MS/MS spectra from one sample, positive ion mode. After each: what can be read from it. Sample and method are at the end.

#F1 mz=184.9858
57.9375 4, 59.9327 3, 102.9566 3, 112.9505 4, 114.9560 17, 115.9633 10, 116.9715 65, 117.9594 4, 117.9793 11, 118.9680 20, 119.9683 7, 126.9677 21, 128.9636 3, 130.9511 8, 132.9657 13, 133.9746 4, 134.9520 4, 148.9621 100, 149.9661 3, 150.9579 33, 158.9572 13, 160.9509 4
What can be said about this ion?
Likely inorganic or metal-containing ion. Retention time: 11.2 min.

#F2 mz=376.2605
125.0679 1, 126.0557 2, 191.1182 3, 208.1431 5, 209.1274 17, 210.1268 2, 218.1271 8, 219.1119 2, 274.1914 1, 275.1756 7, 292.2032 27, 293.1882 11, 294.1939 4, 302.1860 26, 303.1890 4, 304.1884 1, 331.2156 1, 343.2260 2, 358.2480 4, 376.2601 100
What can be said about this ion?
[M+H]+ of C21H33N3O3, probably CC(C)(C)C(=O)Nc1cc(NC(=O)C(C)(C)C)cc(NC(=O)C(C)(C)C)c1. Likely class: Benzene and substituted derivatives. Retention time: 5.6 min.
Assigned peaks: 126.0557: C6H8NO2+ | 191.1182: C11H15N2O+ | 208.1431: C11H18N3O+ | 209.1274: C11H17N2O2+ | 218.1271: C12H16N3O+ | 219.1119: C12H15N2O2+ | 274.1914: C16H24N3O+ | 275.1756: C16H23N2O2+ (*c1cc(NC(=O)C(C)(C)C)cc(NC(=O)C(C)(C)C)c1) | 302.1860: C17H24N3O2+ (loss of C4H10O) | 358.2480: C21H32N3O2+ (loss of H2O) | 376.2601: precursor
Chance of each structure for C21H33N3O3 [M+H]+: CC(C)(C)C(=O)Nc1cc(NC(=O)C(C)(C)C)cc(NC(=O)C(C)(C)C)c1 0.70 | none of these 0.30

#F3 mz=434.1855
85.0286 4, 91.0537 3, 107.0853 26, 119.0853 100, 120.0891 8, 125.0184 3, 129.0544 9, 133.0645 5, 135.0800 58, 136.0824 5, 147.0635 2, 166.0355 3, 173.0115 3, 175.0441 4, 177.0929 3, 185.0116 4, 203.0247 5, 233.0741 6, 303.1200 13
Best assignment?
Small ions: 119.0853 C9H11+, 107.0853 C8H11+. No confident formula. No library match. Retention time: 5.8 min.

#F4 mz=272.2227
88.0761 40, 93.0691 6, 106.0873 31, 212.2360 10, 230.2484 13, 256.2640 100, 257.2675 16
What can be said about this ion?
Tentative composition C15H30NO3+. Much of the strong signal is not assigned to this ion. Retention time: 5.3 min.

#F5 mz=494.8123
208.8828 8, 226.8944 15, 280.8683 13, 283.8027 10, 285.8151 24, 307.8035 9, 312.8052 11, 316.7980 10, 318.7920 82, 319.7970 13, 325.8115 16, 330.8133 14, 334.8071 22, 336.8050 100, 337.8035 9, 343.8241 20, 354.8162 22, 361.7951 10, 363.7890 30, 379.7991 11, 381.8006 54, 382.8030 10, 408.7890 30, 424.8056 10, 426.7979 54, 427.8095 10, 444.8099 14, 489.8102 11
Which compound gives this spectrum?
Likely inorganic or metal-containing ion. Retention time: 10.6 min.

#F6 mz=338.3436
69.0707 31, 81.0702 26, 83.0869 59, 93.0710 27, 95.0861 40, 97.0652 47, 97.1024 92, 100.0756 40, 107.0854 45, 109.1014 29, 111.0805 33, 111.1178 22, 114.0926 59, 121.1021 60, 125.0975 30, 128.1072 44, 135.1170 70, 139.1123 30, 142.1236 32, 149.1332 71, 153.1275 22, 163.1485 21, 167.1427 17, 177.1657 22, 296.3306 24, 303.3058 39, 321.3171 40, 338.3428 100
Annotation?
The ion is C22H44NO+. Likely class: Fatty Acyls. Retention time: 9.2 min.
Assigned peaks: 69.0707: C5H9+ | 81.0702: C6H9+ | 95.0861: C7H11+ | 97.0652: C6H9O+ | 100.0756: C5H10NO+ | 107.0854: C8H11+ | 109.1014: C8H13+ | 111.0805: C7H11O+ | 111.1178: C8H15+ | 121.1021: C9H13+ | 128.1072: C7H14NO+ | 135.1170: C10H15+ | 139.1123: C9H15O+ | 142.1236: C8H16NO+ | 149.1332: C11H17+ | 153.1275: C10H17O+ | 163.1485: C12H19+ | 167.1427: C11H19O+ | 296.3306: C20H42N+ (loss of C2H2O) | 303.3058: C22H39+ (loss of H2O + NH3) | 338.3428: precursor

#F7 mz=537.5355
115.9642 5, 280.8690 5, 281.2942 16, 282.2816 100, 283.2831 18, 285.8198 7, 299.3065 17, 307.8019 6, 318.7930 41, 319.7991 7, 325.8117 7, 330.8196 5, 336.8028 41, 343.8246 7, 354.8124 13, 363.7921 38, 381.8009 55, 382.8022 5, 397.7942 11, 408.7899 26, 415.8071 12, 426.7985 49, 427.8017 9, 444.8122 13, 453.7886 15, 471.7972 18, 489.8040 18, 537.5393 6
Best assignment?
The ion is C34H69N2O2+. This scan alone may not settle the call. Much of the strong signal is not assigned to this ion. Retention time: 11.4 min.

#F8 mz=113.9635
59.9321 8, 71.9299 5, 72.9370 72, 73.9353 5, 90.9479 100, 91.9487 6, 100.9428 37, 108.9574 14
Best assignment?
Likely inorganic or metal-containing ion. Retention time: 12.3 min.

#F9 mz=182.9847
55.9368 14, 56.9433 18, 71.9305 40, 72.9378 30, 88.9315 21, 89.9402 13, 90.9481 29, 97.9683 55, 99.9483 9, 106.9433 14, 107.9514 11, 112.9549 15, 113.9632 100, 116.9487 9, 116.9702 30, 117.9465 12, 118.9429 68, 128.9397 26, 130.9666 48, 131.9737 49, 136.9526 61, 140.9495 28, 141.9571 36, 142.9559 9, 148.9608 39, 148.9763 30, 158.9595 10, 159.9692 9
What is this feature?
Likely inorganic or metal-containing ion. Retention time: 12.5 min.

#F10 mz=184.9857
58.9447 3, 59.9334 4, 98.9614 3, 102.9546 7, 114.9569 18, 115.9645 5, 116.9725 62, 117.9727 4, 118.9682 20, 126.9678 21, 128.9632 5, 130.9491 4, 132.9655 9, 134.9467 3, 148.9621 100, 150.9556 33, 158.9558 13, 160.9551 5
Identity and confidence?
Likely inorganic or metal-containing ion. Retention time: 10.7 min.

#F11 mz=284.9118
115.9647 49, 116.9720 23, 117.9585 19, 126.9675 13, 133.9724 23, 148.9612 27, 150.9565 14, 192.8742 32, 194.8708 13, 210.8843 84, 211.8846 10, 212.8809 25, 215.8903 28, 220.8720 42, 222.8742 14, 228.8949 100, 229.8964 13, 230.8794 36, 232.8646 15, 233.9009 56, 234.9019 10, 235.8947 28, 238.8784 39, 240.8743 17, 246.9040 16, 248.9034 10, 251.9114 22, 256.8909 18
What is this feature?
Likely inorganic or metal-containing ion. Retention time: 11.0 min.

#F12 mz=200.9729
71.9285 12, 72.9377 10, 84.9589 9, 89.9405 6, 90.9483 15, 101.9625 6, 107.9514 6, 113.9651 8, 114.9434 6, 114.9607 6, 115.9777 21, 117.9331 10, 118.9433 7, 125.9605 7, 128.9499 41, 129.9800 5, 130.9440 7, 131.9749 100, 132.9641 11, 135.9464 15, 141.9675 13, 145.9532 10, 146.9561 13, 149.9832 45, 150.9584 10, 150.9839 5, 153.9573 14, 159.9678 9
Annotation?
Likely inorganic or metal-containing ion. Retention time: 12.4 min.

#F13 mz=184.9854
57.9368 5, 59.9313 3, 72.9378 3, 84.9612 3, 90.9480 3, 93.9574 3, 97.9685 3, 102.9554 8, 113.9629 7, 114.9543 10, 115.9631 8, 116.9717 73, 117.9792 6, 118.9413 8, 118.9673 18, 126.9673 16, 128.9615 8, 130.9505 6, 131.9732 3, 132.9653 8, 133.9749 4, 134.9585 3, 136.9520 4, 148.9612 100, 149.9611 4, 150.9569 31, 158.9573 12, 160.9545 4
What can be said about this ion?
Likely inorganic or metal-containing ion. Retention time: 12.2 min.

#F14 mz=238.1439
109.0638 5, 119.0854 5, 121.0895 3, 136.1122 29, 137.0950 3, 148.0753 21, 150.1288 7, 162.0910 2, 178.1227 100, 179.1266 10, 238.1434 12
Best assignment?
Likely formula C13H19NO3 ([M+H]+, ion C13H20NO3+). Retention time: 5.0 min.
Assigned peaks: 109.0638: C7H9O+ | 119.0854: C9H11+ | 136.1122: C9H14N+ | 148.0753: C9H10NO+ (loss of C4H10O2) | 178.1227: C11H16NO+ (loss of C2H4O2) | 238.1434: precursor

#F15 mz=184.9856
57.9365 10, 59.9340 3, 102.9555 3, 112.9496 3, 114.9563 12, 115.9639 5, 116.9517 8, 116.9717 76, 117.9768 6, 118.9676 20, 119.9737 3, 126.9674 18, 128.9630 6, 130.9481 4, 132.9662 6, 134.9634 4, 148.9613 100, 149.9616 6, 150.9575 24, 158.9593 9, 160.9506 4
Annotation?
Likely inorganic or metal-containing ion. Retention time: 11.8 min.

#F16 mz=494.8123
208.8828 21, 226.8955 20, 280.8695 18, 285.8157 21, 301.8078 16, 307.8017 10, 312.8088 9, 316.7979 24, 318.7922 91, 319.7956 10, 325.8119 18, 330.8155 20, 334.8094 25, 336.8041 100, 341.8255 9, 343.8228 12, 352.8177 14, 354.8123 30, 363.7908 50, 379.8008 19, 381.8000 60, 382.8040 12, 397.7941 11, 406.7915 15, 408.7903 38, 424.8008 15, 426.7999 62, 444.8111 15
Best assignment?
Likely inorganic or metal-containing ion. Retention time: 11.2 min.

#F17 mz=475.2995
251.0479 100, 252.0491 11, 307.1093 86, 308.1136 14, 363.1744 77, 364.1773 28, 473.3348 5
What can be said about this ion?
Likely formula C28H43O4P ([M+H]+, ion C28H44O4P+). Retention time: 8.0 min.

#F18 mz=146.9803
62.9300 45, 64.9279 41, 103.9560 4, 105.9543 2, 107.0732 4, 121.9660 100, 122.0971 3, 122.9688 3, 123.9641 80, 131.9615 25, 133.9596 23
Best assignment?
Likely inorganic or metal-containing ion. Retention time: 12.2 min.

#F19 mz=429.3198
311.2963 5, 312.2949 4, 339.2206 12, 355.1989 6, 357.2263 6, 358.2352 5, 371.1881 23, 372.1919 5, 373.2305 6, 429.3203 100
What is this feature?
Tentative composition C24H45O6+. This scan alone may not settle the call. Retention time: 7.3 min.

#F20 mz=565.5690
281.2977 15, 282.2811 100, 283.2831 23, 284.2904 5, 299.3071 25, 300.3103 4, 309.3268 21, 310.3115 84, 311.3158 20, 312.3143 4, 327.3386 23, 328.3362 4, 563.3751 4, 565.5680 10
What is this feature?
The ion is C36H73N2O2+. Retention time: 9.4 min.

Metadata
MS platform: impact
Study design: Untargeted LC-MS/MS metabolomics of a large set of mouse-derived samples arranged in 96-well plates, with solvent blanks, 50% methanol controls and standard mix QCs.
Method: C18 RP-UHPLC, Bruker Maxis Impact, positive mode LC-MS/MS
Run type: blank
MassIVE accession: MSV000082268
